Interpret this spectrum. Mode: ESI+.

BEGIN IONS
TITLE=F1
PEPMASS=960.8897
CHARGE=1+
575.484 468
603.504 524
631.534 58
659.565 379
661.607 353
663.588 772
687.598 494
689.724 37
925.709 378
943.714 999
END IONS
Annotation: Composition C61H118NO6+; not identified further. A better scan would help confirm this. Some main peaks are unassigned, so the spectrum may be mixed. RT 1759 s.

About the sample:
Species: Homo sapiens
Mass spectrometer: LTQ Velos ETD
Study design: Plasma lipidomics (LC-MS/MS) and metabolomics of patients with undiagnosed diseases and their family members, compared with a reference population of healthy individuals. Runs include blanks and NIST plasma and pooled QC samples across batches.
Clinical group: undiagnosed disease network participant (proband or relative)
Material: blood plasma
Method: LC-MS/MS lipidomics, positive mode
Dataset: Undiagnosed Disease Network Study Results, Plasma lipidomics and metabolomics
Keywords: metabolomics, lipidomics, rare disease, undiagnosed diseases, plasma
